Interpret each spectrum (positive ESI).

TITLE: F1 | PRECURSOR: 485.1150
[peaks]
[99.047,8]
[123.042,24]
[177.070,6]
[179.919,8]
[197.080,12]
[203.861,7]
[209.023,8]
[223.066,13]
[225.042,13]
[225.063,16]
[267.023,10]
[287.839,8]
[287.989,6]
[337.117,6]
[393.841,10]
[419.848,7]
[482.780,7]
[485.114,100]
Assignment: Tentative composition C23H21F3N2NaO3S+. This ion alone may not settle the call. Estimated probability 0.81. RT 6.5 min.

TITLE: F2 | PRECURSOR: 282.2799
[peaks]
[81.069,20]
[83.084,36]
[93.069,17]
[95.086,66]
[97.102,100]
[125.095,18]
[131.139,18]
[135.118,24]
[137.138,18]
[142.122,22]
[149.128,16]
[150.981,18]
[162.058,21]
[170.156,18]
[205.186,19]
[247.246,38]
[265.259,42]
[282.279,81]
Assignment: The ion is C18H36NO+. Much of the strong signal is not assigned to this ion. RT 6.8 min.

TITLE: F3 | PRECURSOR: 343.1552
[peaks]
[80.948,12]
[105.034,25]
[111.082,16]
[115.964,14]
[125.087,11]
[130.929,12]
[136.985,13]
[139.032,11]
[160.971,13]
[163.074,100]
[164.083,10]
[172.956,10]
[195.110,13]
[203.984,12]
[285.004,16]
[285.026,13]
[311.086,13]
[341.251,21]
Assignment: The ion is C20H23O5+. Much of the strong signal is not assigned to this ion. RT 6.5 min.

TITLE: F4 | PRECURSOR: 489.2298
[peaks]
[79.052,5]
[105.070,100] C8H9+
[106.072,18]
[113.062,4]
[119.049,21] C8H7O+
[121.066,16] C8H9O+
[124.995,4]
[129.054,9] C6H9O3+
[139.078,4]
[164.077,4]
[175.995,4]
[192.907,4]
[197.086,4]
[231.160,4]
[284.852,4]
[315.213,5] C24H27+
[369.196,5]
[487.359,9]
Assignment: Tentative composition C30H33O6+. This ion alone may not settle the call. Estimated probability 0.74. RT 6.4 min.

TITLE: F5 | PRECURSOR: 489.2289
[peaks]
[77.038,2]
[79.055,4]
[81.036,2]
[91.053,2]
[105.070,100] C8H9+
[106.074,12]
[119.048,13]
[120.052,3]
[121.064,3]
[130.083,3]
[131.086,2]
[163.077,2]
[172.080,2]
[215.028,2]
[249.118,12]
[330.874,2]
[487.244,3]
[487.380,3]
Assignment: Tentative composition C30H33O6+. This ion alone may not settle the call. Estimated probability 0.82. RT 6.4 min.

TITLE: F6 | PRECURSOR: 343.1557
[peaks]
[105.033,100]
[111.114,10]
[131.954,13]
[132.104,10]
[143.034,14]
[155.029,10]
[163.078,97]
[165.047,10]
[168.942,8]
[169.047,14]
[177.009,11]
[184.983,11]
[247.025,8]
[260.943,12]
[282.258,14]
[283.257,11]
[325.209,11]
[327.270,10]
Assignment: Likely Di(propylene glycol) dibenzoate, CC(COCC(C)OC(=O)c1ccccc1)OC(=O)c1ccccc1 or a close isomer (C20H22O5, [M+H]+). Much of the strong signal is not assigned to this ion. RT 6.4 min.

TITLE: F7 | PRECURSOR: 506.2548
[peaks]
[83.050,5] C5H7O+
[93.073,4]
[105.070,100] C8H9+
[106.073,4]
[115.053,6] C9H7+
[119.050,12] C8H7O+
[121.065,5] C8H9O+
[129.053,4]
[199.015,3]
[247.091,5]
[249.111,15] C14H17O4+
[369.171,7] C22H25O5+
[383.078,4]
[448.995,4]
[478.082,4]
[489.238,7]
[501.064,4]
[503.216,4]
Assignment: Likely formula C30H32O6 ([M+NH4]+, ion C30H36NO6+). A better scan would help confirm this. Estimated probability 0.76. RT 6.4 min.
Possible structures for C30H32O6 [M+NH4]+ (probability): 0.14 Cc1ccc(C2OCC(C3OC(c4ccc(C)cc4)OC4COC(c5ccc(C)cc5)OC43)O2)cc1 | 0.86 not listed

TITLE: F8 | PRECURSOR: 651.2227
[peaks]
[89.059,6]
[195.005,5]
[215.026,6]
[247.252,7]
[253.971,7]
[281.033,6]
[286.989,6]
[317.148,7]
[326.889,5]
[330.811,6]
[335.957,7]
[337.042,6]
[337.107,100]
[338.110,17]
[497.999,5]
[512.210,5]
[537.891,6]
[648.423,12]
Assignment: Tentative composition C36H36NaO10+. A better scan would help confirm this. Estimated probability 0.84. RT 6.6 min.

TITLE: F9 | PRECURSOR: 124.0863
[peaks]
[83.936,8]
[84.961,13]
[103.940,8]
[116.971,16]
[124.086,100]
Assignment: Tentative composition C6H10N3+. A better scan would help confirm this. RT 7.0 min.

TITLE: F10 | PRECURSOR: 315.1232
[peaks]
[105.034,54] C7H5O+
[111.061,5]
[114.951,4]
[146.957,4]
[149.060,100] C9H9O2+
[150.060,12]
[203.186,4]
[220.879,5]
[220.975,4]
[221.151,6]
[225.049,5]
[252.123,5]
[273.975,5]
[274.942,4]
[289.845,5]
[293.863,6]
[310.845,5]
[313.352,5]
Assignment: [M+H]+ of C18H18O5; best candidate, uncertain: Diethylene glycol dibenzoate, O=C(OCCOCCOC(=O)c1ccccc1)c1ccccc1. A better scan would help confirm this. Estimated probability 0.57. RT 6.6 min.
Possible structures for C18H18O5 [M+H]+ (probability): 0.57 Diethylene glycol dibenzoate, O=C(OCCOCCOC(=O)c1ccccc1)c1ccccc1 | 0.43 not listed

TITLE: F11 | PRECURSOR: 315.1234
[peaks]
[85.099,5]
[105.031,21]
[106.040,5]
[123.039,5]
[138.139,5]
[143.008,6]
[149.061,100] C9H9O2+
[150.064,19]
[155.883,2]
[177.943,5]
[218.868,6]
[220.883,6]
[224.065,3]
[259.099,3]
[263.176,6]
[301.252,3]
[308.853,2]
[313.149,4]
Assignment: Likely Diethylene glycol dibenzoate, O=C(OCCOCCOC(=O)c1ccccc1)c1ccccc1 (C18H18O5, [M+H]+). A better scan would help confirm this. Estimated probability 0.86. RT 6.5 min.
Possible structures for C18H18O5 [M+H]+ (probability): 0.86 Diethylene glycol dibenzoate, O=C(OCCOCCOC(=O)c1ccccc1)c1ccccc1 | 0.14 not listed

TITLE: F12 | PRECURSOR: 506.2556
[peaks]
[83.047,7]
[85.027,4]
[91.056,5]
[93.069,6] C7H9+
[104.059,3]
[105.070,100] C8H9+
[106.072,4]
[111.043,4] C6H7O2+
[119.048,8] C8H7O+
[121.067,11]
[142.084,4]
[159.010,4]
[163.075,4]
[189.978,3]
[249.111,22] C14H17O4+
[338.117,4]
[369.167,5]
[489.225,4] C30H33O6+
Assignment: Likely formula C30H32O6 ([M+NH4]+, ion C30H36NO6+). Estimated probability 0.75. RT 6.4 min.
Possible structures for C30H32O6 [M+NH4]+ (probability): 0.18 Cc1ccc(C2OCC(C3OC(c4ccc(C)cc4)OC4COC(c5ccc(C)cc5)OC43)O2)cc1 | 0.82 not listed

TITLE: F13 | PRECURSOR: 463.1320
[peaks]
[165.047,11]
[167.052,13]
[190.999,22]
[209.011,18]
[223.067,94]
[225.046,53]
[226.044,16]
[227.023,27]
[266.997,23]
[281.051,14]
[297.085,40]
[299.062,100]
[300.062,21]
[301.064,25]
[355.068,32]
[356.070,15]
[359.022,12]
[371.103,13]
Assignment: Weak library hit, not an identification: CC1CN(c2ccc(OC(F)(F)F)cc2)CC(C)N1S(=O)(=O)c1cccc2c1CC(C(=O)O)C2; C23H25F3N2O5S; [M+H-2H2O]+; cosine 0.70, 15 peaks. RT 6.5 min.

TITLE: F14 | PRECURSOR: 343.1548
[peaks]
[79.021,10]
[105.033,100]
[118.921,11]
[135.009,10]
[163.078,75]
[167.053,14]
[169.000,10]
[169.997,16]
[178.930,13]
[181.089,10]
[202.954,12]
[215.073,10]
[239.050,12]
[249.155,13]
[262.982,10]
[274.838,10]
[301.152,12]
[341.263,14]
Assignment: Likely Di(propylene glycol) dibenzoate, CC(COCC(C)OC(=O)c1ccccc1)OC(=O)c1ccccc1 or a close isomer (C20H22O5, [M+H]+). Much of the strong signal is not assigned to this ion. RT 6.4 min.

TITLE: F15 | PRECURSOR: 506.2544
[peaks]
[83.050,6] C5H7O+
[85.029,6] C4H5O2+
[97.065,7] C6H9O+
[105.069,100] C8H9+
[106.075,16]
[119.048,7]
[179.951,6]
[181.872,6]
[191.073,11] C14H9N+•
[191.864,6]
[201.771,6]
[250.119,10]
[261.014,6]
[261.108,8]
[271.082,7]
[320.891,9]
[369.165,8]
[489.230,6] C30H33O6+
Assignment: Likely formula C30H32O6 ([M+NH4]+, ion C30H36NO6+). A better scan would help confirm this. Estimated probability 0.76. RT 6.4 min.
Possible structures for C30H32O6 [M+NH4]+ (probability): 0.14 Cc1ccc(C2OCC(C3OC(c4ccc(C)cc4)OC4COC(c5ccc(C)cc5)OC43)O2)cc1 | 0.86 not listed

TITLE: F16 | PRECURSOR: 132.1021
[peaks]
[79.995,6]
[86.049,4]
[86.097,100] C5H12N+
[88.005,8]
[97.009,7]
[98.996,4]
[100.015,7]
[100.921,3]
[115.966,16]
[128.962,6]
[132.101,24] C6H14NO2+ precursor
Assignment: Tentatively Leucine, CC(C)CC(N)C(=O)O or a related isomer (C6H13NO2, [M+H]+). Estimated probability 0.51. RT 6.8 min.
Possible structures for C6H13NO2 [M+H]+ (probability): 0.51 Leucine, CC(C)CC(N)C(=O)O | 0.07 Isoleucine, CCC(C)C(N)C(=O)O | 0.42 not listed

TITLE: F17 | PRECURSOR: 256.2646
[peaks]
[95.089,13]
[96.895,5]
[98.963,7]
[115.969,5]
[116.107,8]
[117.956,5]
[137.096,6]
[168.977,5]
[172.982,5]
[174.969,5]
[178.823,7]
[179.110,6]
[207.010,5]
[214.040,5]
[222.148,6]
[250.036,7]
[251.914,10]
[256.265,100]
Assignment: The ion is C16H34NO+. A better scan would help confirm this. RT 6.5 min.

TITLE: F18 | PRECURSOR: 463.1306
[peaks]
[105.035,14] C4H6FO2+
[149.044,19]
[151.038,14]
[191.003,39]
[192.000,17]
[207.036,20]
[209.011,21]
[223.064,61]
[224.069,20]
[225.043,100]
[226.043,16]
[227.025,21]
[265.023,21]
[282.053,22] C17H7F3N+
[286.010,20]
[299.059,78]
[300.061,34]
[355.067,40]
Assignment: Tentative composition C23H22F3N2O3S+. Estimated probability 0.78. RT 6.5 min.

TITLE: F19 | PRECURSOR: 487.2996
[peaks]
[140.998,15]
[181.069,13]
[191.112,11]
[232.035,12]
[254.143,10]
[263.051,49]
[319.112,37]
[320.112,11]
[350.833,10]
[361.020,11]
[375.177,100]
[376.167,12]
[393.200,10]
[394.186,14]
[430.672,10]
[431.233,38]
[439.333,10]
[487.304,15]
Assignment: The ion is C29H44O4P+. A better scan would help confirm this. Much of the strong signal is not assigned to this ion. RT 6.8 min.

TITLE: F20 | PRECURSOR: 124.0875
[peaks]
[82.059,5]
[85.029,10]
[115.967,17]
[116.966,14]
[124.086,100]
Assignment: The ion is C6H10N3+. A better scan would help confirm this. RT 6.9 min.

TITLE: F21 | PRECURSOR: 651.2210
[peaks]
[81.070,8] C6H9+
[89.061,7]
[111.012,11]
[117.087,9]
[121.065,7] C8H9O+
[173.109,9]
[181.081,7]
[237.008,7]
[254.148,11]
[264.269,22]
[265.097,8]
[271.789,8]
[337.053,8] C13H14NaO9+
[337.104,100]
[338.103,13]
[347.819,9]
[468.059,8]
[585.039,7]
Assignment: Tentative composition C36H36NaO10+. A better scan would help confirm this. Estimated probability 0.83. RT 6.6 min.

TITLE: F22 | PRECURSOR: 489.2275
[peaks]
[79.054,5] C6H7+
[81.034,3]
[83.045,6]
[99.044,5] C5H7O2+
[105.070,100] C8H9+
[106.073,9]
[111.043,8] C6H7O2+
[119.048,14] C8H7O+
[120.963,3]
[121.067,5]
[122.068,3]
[193.086,4] C11H13O3+
[201.090,3]
[229.083,3]
[249.115,12]
[273.143,3]
[406.358,3]
[487.353,4]
Assignment: Tentative composition C30H33O6+. This ion alone may not settle the call. Estimated probability 0.82. RT 6.4 min.

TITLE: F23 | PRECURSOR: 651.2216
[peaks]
[108.087,6]
[175.130,5]
[195.113,5]
[233.180,5]
[255.160,6] C14H23O4+
[255.805,5]
[299.002,4]
[314.758,6]
[318.944,4]
[337.107,100]
[338.111,19]
[340.150,5]
[429.825,4]
[565.873,5]
[633.666,6]
[635.076,5]
[648.411,5]
[648.466,6]
Assignment: Tentative composition C36H36NaO10+. Estimated probability 0.57. RT 6.6 min.

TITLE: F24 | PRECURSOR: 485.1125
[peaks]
[77.040,6] C3H6FO+
[149.134,7]
[158.972,7]
[173.082,6]
[177.119,6] C8H15F2N2+
[213.033,6]
[219.106,7]
[223.056,6]
[225.039,11]
[242.945,11]
[282.275,6]
[289.881,8]
[293.138,7] C20H21S+
[310.794,6]
[312.869,6]
[338.099,6]
[482.813,9]
[485.117,100] C23H21F3N2NaO3S+ precursor
Assignment: Tentative composition C23H21F3N2NaO3S+. This ion alone may not settle the call. Estimated probability 0.77. RT 6.5 min.

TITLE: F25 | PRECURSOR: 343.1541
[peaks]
[93.009,8]
[105.034,100] C7H5O+
[106.037,10]
[110.975,9]
[121.064,12]
[128.984,12]
[131.932,13]
[163.034,7]
[163.074,78] C10H11O2+
[164.080,15]
[168.975,10]
[190.018,8]
[205.024,8]
[220.813,9]
[251.028,10]
[336.052,7]
[341.214,7]
[341.246,9]
Assignment: Likely Di(propylene glycol) dibenzoate, CC(COCC(C)OC(=O)c1ccccc1)OC(=O)c1ccccc1 or a close isomer (C20H22O5, [M+H]+). Class: Benzene and substituted derivatives. Estimated probability 0.70. RT 6.3 min.
Possible structures for C20H22O5 [M+H]+ (probability): 0.43 Di(propylene glycol) dibenzoate, CC(COCC(C)OC(=O)c1ccccc1)OC(=O)c1ccccc1 | 0.12 3-(2-benzoyloxypropoxy)propyl benzoate, CC(COCCCOC(=O)c1ccccc1)OC(=O)c1ccccc1 | 0.11 2-(2-benzoyloxypropoxy)propyl benzoate, CC(COC(=O)c1ccccc1)OCC(C)OC(=O)c1ccccc1 | 0.11 3-(3-benzoyloxypropoxy)propyl benzoate, O=C(OCCCOCCCOC(=O)c1ccccc1)c1ccccc1 | 0.23 not listed

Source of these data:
Mass spectrometer: maXis
Run type: blank
Data set: CMI - UVA Fecal Metabolomics 10.11.2018
Keywords: CMI, GNPS, Fecal, Metabolomics
Accession: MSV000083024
